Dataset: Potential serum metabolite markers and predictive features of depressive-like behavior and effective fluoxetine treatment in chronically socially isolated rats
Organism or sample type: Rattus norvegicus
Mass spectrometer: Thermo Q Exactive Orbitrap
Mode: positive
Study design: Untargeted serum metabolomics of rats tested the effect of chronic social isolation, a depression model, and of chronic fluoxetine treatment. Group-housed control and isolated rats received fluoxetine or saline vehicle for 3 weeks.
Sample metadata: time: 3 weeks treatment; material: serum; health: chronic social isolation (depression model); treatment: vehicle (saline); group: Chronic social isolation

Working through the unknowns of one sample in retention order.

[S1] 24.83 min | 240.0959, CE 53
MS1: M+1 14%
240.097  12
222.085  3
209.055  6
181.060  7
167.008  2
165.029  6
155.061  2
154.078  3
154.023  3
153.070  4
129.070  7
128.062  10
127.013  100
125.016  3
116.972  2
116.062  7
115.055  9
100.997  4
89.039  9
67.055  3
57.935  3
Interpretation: Composition C13H17ClNO+; not identified further. The selected precursor is its M+2 isotope peak.

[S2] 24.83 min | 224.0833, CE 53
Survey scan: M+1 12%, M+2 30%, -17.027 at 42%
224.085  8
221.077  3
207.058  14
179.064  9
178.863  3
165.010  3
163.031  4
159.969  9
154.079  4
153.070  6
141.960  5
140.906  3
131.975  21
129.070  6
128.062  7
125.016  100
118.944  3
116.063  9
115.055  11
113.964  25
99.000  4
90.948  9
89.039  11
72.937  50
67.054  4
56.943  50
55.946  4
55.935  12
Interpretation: Composition C12H15ClNO+; not identified further. Some main peaks are unassigned, so the spectrum may be mixed.

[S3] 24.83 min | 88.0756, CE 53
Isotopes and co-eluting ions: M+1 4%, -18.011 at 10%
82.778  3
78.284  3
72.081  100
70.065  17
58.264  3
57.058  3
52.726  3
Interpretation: Ion C4H10NO+, likely [M+H]+ of C4H9NO; structure open.

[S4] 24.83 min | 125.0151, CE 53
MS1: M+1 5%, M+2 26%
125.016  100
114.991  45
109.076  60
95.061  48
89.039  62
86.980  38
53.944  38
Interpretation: Composition C7H6Cl+; not identified further. May be an in-source fragment.

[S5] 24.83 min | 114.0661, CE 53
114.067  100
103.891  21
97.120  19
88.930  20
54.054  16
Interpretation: Ion formula probably C4H8N3O+. A better scan would help confirm this. The spectrum may be mixed.

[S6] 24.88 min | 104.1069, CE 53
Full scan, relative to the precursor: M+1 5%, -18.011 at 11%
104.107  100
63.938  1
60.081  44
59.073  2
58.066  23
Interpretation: [M]+ of C5H14NO; best candidate, uncertain: Choline, C[N+](C)(C)CCO. Likely class: Organonitrogen compounds. Estimated probability 0.67.
Assigned peaks: m/z 104.107 C5H14NO+ (precursor); m/z 60.081 C3H10N+; m/z 58.066 C3H8N+
Structure candidates for C5H14NO [M]+, most likely first: 0.67 Choline, C[N+](C)(C)CCO; 0.33 other

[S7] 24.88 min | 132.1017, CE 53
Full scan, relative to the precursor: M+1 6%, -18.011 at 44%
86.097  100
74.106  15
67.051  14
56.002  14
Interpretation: Ion C6H14NO2+, likely [M+H]+ of C6H13NO2; structure open. Likely class: Carboxylic acids and derivatives. Estimated probability 0.77.
Assigned peaks: m/z 86.097 C5H12N+
Structure candidates for C6H13NO2 [M+H]+, most likely first: 0.27 Isoleucine, CCC(C)C(N)C(=O)O; 0.05 Leucine, CC(C)CC(N)C(=O)O; 0.03 Norleucine, CCCCC(N)C(=O)O; 0.65 other

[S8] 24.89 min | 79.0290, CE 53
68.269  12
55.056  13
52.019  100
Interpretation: Ion C4H3N2+, likely [M+H]+ of C4H2N2; structure open. Estimated probability 0.86.
Assigned peaks: m/z 52.019 C3H2N+
Structure candidates for C4H2N2 [M+H]+, most likely first: 0.30 fumaronitrile, N#CC=CC#N; 0.04 2-methylidenepropanedinitrile, C=C(C#N)C#N; 0.66 other

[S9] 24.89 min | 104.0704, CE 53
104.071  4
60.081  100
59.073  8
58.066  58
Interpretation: Ion C4H10NO2+, likely [M+H]+ of C4H9NO2; structure open. Estimated probability 0.74. The spectrum may be mixed.
Assigned peaks: m/z 104.071 C4H10NO2+ (precursor); m/z 60.081 C3H10N+; m/z 58.066 C3H8N+

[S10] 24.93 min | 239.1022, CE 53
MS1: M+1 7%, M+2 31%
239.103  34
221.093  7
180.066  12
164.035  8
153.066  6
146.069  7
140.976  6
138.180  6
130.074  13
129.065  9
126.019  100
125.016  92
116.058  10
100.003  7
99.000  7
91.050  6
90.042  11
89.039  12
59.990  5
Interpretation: Composition C13H17ClNO+; not identified further. The selected precursor is its M+1 isotope peak.

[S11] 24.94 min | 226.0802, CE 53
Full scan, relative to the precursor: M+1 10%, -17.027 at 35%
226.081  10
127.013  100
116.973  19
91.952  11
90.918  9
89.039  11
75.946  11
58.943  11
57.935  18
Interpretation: Composition C12H15ClNO+; not identified further. The selected precursor is its M+2 isotope peak.

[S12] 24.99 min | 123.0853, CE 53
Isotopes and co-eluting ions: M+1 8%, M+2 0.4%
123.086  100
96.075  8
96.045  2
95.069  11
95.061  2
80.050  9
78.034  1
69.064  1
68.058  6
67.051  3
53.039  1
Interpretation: Mass differences fit HCN to 96.075. No confident formula. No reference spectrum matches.

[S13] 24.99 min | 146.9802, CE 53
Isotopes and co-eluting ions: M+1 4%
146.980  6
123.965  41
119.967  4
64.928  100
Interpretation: Reads as inorganic or metal-containing ion. Estimated probability 0.80.

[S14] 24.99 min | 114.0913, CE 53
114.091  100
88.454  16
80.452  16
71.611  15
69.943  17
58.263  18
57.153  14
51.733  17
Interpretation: Composition C6H12NO+; not identified further. A better scan would help confirm this. The spectrum may be mixed.

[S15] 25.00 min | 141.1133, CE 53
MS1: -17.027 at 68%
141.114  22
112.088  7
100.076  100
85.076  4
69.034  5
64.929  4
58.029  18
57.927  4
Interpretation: Ion formula probably C6H13N4+. Some main peaks are unassigned, so the spectrum may be mixed.

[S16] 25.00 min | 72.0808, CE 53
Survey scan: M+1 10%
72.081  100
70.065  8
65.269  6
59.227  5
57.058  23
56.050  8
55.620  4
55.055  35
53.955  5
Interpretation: Ion C4H10N+, likely [M+H]+ of C4H9N; structure open. Estimated probability 0.87.
Assigned peaks: m/z 72.081 C4H10N+ (precursor); m/z 56.050 C3H6N+; m/z 55.055 C4H7+
Structure candidates for C4H9N [M+H]+, most likely first: 0.25 Pyrrolidine, C1CCNC1; 0.04 N-methylprop-2-en-1-amine, C=CCNC; 0.71 other

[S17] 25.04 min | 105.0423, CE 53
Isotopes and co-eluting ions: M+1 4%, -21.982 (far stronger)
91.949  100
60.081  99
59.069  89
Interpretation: Ion formula probably C4H6N2Na+. Another ion of the same compound would help confirm this.

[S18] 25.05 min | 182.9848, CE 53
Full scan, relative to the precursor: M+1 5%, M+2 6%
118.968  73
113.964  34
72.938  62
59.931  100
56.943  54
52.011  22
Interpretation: Reads as inorganic or metal-containing ion. Estimated probability 0.80.

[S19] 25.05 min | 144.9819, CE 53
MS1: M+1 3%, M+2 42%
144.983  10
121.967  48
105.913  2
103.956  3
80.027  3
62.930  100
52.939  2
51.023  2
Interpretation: Reads as inorganic or metal-containing ion. Estimated probability 0.80.
